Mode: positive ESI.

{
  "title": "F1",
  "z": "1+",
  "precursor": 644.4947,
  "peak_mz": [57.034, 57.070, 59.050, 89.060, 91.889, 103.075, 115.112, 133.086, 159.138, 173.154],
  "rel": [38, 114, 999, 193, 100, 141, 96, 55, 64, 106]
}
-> Likely formula C32H66O11 ([M+NH4]+, ion C32H70NO11+). Likely class: Organooxygen compounds. (p = 0.89). Retention time: 325 s.
Peak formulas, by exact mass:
  173.154: C10H21O2+
  159.138: C9H19O2+
  133.086: C6H13O3+
  115.112: C7H15O+
  103.075: C5H11O2+
  89.060: C4H9O2+
  59.050: C3H7O+
  57.070: C4H9+

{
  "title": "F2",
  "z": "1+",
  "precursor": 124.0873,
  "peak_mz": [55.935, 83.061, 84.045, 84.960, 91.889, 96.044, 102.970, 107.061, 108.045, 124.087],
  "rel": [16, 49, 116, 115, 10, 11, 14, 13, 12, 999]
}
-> Ion formula probably C6H10N3+. This spectrum alone may not be enough to confirm it. Retention time: 311 s.

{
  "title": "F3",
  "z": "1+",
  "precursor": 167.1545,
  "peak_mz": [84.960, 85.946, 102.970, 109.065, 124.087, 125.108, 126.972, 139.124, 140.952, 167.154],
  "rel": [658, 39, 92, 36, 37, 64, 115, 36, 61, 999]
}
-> Ion formula probably C10H19N2+. This spectrum alone may not be enough to confirm it. Retention time: 327 s.

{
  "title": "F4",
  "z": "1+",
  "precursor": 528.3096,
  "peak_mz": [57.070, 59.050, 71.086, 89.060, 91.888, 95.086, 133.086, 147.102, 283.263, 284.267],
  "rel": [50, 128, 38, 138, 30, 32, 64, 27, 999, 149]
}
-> Ion formula probably C27H47NO7P+. This scan alone may not settle the call. (p = 0.84). Retention time: 318 s.
Peak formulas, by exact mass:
  283.263: C18H35O2+
  59.050: C3H7O+
  57.070: C4H9+

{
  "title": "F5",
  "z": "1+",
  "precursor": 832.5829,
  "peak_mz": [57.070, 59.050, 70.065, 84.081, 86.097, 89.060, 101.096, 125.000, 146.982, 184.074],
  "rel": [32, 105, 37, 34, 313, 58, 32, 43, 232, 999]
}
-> Ion formula probably C46H84NNaO8P+. Likely class: Glycerophospholipids. (p = 0.81). Retention time: 323 s.
Peak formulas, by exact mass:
  146.982: C2H5NaO4P+
  86.097: C5H12N+
  59.050: C3H7O+

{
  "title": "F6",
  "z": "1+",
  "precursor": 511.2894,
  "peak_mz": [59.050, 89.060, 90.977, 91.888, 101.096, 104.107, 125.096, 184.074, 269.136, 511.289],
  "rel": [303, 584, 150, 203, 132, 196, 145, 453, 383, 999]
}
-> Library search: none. No confident formula. Low-mass fragments fit 125.096 C8H13O+, 104.107 C5H14NO+, 101.096 C6H13O+, 89.060 C4H9O2+, 59.050 C3H7O+. Possible markers: 104.107 (choline), 89.060 (polyethylene glycol unit). Retention time: 322 s.

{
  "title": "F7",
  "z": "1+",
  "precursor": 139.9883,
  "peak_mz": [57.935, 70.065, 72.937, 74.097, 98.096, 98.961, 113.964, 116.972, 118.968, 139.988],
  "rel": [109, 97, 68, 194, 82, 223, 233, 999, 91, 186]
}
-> Likely inorganic or metal-containing ion. (p = 0.80). Retention time: 324 s.

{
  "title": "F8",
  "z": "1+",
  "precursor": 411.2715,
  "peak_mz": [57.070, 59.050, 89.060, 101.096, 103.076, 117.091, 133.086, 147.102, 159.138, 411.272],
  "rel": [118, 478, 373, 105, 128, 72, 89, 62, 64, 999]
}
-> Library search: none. No confident formula. Low-mass fragments fit 159.138 C9H19O2+, 147.102 C7H15O3+, 133.086 C6H13O3+, 117.091 C6H13O2+, 103.076 C5H11O2+, 101.096 C6H13O+, 89.060 C4H9O2+, 59.050 C3H7O+. Possible markers: 133.086 (polyethylene glycol unit), 89.060 (polyethylene glycol unit). Retention time: 308 s.

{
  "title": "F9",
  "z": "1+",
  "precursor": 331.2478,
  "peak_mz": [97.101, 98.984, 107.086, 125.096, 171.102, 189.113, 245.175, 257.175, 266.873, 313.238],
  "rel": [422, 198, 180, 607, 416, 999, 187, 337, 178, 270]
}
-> [M+H]+ of C18H34O5; a weak lead is 1-O-butyl 12-O-(2-hydroxyethyl) dodecanedioate, CCCCOC(=O)CCCCCCCCCCC(=O)OCCO or something close to it. Likely class: Fatty Acyls. (p = 0.52). Retention time: 328 s.
Peak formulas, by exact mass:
  313.238: C18H33O4+ (H2O lost)
  257.175: C14H25O4+ (C4H10O lost)
  245.175: C13H25O4+ (C5H10O lost)
  189.113: C9H17O4+
  171.102: C9H15O3+
  125.096: C8H13O+
  107.086: C8H11+
  97.101: C7H13+

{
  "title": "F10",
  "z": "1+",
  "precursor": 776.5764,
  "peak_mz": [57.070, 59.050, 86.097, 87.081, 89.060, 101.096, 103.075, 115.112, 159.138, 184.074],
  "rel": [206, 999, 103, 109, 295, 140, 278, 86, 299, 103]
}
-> Likely formula C38H78O14 ([M+NH4]+, ion C38H82NO14+). (p = 0.77). Retention time: 312 s.
Peak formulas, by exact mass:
  184.074: C9H12O4+•
  159.138: C9H19O2+
  115.112: C7H15O+
  103.075: C5H11O2+
  101.096: C6H13O+
  89.060: C4H9O2+
  87.081: C5H11O+
  59.050: C3H7O+
  57.070: C4H9+

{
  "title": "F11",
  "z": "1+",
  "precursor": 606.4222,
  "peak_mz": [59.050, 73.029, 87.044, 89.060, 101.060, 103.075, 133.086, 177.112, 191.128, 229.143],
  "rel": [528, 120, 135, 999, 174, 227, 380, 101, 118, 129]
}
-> Ion formula probably C31H60NO10+. This scan alone may not settle the call. (p = 0.69). Retention time: 319 s.
Peak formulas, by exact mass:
  229.143: C12H21O4+
  191.128: C9H19O4+
  177.112: C8H17O4+
  133.086: C6H13O3+
  103.075: C5H11O2+
  101.060: C5H9O2+
  89.060: C4H9O2+
  87.044: C4H7O2+
  73.029: C3H5O2+
  59.050: C3H7O+

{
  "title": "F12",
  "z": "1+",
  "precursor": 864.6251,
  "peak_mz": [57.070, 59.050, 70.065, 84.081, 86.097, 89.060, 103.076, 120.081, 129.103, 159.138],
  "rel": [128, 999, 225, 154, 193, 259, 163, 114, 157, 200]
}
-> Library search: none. No confident formula. Low-mass fragments fit 159.138 C9H19O2+, 129.103 C6H13N2O+, 120.081 C8H10N+, 103.076 C5H11O2+, 89.060 C4H9O2+, 86.097 C5H12N+, 84.081 C5H10N+, 70.065 C4H8N+, 59.050 C3H7O+. Possible markers: 89.060 (polyethylene glycol unit), 84.081 (lysine or pipecolate immonium), 70.065 (proline immonium). Retention time: 309 s.

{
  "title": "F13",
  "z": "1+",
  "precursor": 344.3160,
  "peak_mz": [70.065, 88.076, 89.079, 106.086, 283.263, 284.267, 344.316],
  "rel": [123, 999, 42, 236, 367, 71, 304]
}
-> [M+H]+ of C20H41NO3; a weak lead is N,N-bis(2-hydroxyethyl)hexadecanamide, CCCCCCCCCCCCCCCC(=O)N(CCO)CCO or something close to it. Likely class: Fatty Acyls. (p = 0.66). Retention time: 329 s.
Chance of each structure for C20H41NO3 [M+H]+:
  N,N-bis(2-hydroxyethyl)hexadecanamide, CCCCCCCCCCCCCCCC(=O)N(CCO)CCO (0.66)
  2-(2-hydroxyethylamino)ethyl hexadecanoate, CCCCCCCCCCCCCCCC(=O)OCCNCCO (in silico) (0.04)
  not listed (0.30)
Peak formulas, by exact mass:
  344.316: precursor
  283.263: C18H35O2+ (C2H7NO lost)
  106.086: C4H12NO2+
  88.076: C4H10NO+
  70.065: C4H8N+

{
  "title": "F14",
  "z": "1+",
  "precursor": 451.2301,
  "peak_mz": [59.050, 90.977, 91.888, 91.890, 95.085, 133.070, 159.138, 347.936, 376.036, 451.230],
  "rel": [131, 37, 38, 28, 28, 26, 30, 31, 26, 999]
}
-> The ion is C22H36NaO8+. This ion alone may not settle the call. Retention time: 323 s.

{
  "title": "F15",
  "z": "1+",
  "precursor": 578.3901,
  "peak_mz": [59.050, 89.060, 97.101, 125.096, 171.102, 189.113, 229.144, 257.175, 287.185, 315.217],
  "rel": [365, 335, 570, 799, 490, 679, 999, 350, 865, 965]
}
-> Ion formula probably C29H56NO10+. (p = 0.70). Retention time: 319 s.
Peak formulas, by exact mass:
  315.217: C17H31O5+
  287.185: C15H27O5+
  257.175: C14H25O4+
  229.144: C12H21O4+
  189.113: C9H17O4+
  171.102: C9H15O3+
  125.096: C8H13O+
  97.101: C7H13+
  89.060: C4H9O2+
  59.050: C3H7O+

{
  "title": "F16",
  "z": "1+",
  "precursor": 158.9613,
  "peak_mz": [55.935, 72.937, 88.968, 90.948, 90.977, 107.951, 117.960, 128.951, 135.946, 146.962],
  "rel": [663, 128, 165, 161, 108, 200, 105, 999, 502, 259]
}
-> Likely inorganic or metal-containing ion. (p = 0.80). Retention time: 329 s.

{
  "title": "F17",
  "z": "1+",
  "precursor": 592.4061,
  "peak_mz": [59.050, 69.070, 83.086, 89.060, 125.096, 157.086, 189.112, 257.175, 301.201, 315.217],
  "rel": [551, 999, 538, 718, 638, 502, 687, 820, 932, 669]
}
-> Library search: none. Candidate ion formulas, none certain: C30H58NO10+ (100% of fragment height). If C30H58NO10+: assigned ions: 315.217 C17H31O5+, 301.201 C16H29O5+, 257.175 C14H25O4+, 189.112 C9H17O4+, 157.086 C8H13O3+, 125.096 C8H13O+, 89.060 C4H9O2+, 83.086 C6H11+, 69.070 C5H9+, 59.050 C3H7O+. Retention time: 328 s.

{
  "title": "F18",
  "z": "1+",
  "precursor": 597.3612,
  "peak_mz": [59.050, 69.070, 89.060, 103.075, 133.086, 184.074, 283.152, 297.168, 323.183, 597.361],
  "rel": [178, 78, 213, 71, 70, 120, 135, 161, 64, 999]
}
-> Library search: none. Candidate ion formulas, none certain: C30H54NaO10+ (93% of fragment height). Low-mass fragments fit 133.086 C6H13O3+, 103.075 C5H11O2+, 89.060 C4H9O2+, 69.070 C5H9+, 59.050 C3H7O+. Possible markers: 133.086 (polyethylene glycol unit), 89.060 (polyethylene glycol unit). Retention time: 328 s.

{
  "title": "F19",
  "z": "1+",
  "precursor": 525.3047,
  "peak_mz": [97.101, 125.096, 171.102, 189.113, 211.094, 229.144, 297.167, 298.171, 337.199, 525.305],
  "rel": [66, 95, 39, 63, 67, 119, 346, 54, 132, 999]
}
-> Ion formula probably C26H46NaO9+. This ion alone may not settle the call. (p = 0.74). Retention time: 306 s.
Peak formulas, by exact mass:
  525.305: precursor
  337.199: C17H30NaO5+
  297.167: C14H26NaO5+
  229.144: C12H21O4+
  211.094: C9H16NaO4+
  189.113: C9H17O4+
  171.102: C9H15O3+
  125.096: C8H13O+
  97.101: C7H13+

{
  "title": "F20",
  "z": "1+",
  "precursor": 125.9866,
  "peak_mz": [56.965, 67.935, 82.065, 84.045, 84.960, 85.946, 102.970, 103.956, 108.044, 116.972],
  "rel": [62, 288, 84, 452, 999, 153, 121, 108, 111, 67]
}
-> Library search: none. No confident formula. Retention time: 313 s.

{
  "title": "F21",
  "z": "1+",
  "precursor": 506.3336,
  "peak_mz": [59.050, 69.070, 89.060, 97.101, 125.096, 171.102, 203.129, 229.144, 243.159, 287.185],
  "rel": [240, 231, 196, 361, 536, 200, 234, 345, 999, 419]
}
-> Likely formula C25H44O9 ([M+NH4]+, ion C25H48NO9+). This scan alone may not settle the call. (p = 0.78). Retention time: 322 s.
Peak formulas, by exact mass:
  287.185: C15H27O5+
  243.159: C13H23O4+
  229.144: C12H21O4+
  203.129: C10H19O4+
  171.102: C9H15O3+
  125.096: C8H13O+
  97.101: C7H13+
  89.060: C4H9O2+
  69.070: C5H9+
  59.050: C3H7O+

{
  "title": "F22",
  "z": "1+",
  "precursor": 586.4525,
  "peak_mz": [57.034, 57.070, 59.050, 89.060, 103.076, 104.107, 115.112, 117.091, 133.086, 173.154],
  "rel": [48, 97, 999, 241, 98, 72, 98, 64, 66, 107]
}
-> Likely formula C29H60O10 ([M+NH4]+, ion C29H64NO10+). Likely class: Organooxygen compounds. (p = 0.88). Retention time: 312 s.
Peak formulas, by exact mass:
  173.154: C10H21O2+
  133.086: C6H13O3+
  117.091: C6H13O2+
  115.112: C7H15O+
  103.076: C5H11O2+
  89.060: C4H9O2+
  59.050: C3H7O+
  57.070: C4H9+
  57.034: C3H5O+

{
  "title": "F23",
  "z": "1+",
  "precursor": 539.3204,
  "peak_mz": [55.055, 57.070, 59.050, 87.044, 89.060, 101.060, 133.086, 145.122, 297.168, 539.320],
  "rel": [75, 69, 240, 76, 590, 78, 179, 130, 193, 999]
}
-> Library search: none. No confident formula. Low-mass fragments fit 145.122 C8H17O2+, 133.086 C6H13O3+, 101.060 C5H9O2+, 89.060 C4H9O2+, 87.044 C4H7O2+, 59.050 C3H7O+, 57.070 C4H9+, 55.055 C4H7+. Possible markers: 133.086 (polyethylene glycol unit), 89.060 (polyethylene glycol unit). Retention time: 318 s.

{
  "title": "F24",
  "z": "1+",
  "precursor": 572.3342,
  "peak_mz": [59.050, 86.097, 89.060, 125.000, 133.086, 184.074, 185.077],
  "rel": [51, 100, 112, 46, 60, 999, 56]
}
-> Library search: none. No confident formula. Low-mass fragments fit 133.086 C6H13O3+, 89.060 C4H9O2+, 86.097 C5H12N+, 59.050 C3H7O+. Retention time: 315 s.

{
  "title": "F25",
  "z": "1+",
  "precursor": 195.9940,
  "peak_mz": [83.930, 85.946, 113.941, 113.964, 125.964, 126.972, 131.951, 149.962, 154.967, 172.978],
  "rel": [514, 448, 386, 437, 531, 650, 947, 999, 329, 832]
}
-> Likely inorganic or metal-containing ion. (p = 0.80). Retention time: 319 s.

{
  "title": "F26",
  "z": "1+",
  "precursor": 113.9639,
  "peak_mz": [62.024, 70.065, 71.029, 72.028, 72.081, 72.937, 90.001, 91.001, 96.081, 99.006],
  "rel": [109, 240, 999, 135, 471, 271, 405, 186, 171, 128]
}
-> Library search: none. No confident formula. Retention time: 328 s.

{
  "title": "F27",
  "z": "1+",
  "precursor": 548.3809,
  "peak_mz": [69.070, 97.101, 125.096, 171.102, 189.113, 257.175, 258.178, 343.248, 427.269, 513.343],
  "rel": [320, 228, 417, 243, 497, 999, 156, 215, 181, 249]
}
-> Likely formula C28H50O9 ([M+NH4]+, ion C28H54NO9+). (p = 0.76). Retention time: 329 s.
Peak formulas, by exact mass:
  513.343: C28H49O8+ (H2O + NH3 lost)
  343.248: C19H35O5+
  257.175: C14H25O4+
  189.113: C9H17O4+
  171.102: C9H15O3+
  125.096: C8H13O+
  97.101: C7H13+
  69.070: C5H9+

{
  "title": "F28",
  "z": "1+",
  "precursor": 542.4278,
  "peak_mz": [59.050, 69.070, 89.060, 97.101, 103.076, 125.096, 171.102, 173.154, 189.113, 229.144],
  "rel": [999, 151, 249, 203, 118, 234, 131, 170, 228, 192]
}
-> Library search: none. No confident formula. Low-mass fragments fit 173.154 C10H21O2+, 171.102 C9H15O3+, 125.096 C8H13O+, 103.076 C5H11O2+, 97.101 C7H13+, 89.060 C4H9O2+, 69.070 C5H9+, 59.050 C3H7O+. Possible markers: 89.060 (polyethylene glycol unit). Retention time: 316 s.

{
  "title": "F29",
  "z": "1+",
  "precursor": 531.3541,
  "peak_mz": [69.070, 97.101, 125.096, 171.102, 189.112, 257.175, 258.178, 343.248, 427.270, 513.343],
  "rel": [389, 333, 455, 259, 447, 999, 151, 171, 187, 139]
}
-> Ion formula probably C28H51O9+. (p = 0.56). Retention time: 330 s.
Chance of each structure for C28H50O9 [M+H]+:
  CC(C)(CO)COC(=O)CCCCCCCC(=O)OCC(C)(C)COC(=O)CCCCCCCC(=O)O (in silico) (0.10)
  not listed (0.90)
Peak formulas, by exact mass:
  513.343: C28H49O8+ (H2O lost)
  427.270: C23H39O7+
  343.248: C19H35O5+
  257.175: C14H25O4+
  189.112: C9H17O4+
  171.102: C9H15O3+
  125.096: C8H13O+
  97.101: C7H13+
  69.070: C5H9+

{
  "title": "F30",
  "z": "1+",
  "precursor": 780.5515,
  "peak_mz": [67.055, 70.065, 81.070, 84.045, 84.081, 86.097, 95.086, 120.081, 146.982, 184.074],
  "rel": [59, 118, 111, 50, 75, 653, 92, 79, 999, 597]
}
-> Ion formula probably C44H79NO8P+. Likely class: Glycerophospholipids. (p = 0.69). Retention time: 317 s.
Peak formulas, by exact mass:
  184.074: C5H15NO4P+
  120.081: C8H10N+
  95.086: C7H11+
  86.097: C5H12N+
  84.081: C5H10N+
  84.045: C4H6NO+
  81.070: C6H9+
  70.065: C4H8N+
  67.055: C5H7+

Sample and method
Source: Homo sapiens
MS platform: Q Exactive
Study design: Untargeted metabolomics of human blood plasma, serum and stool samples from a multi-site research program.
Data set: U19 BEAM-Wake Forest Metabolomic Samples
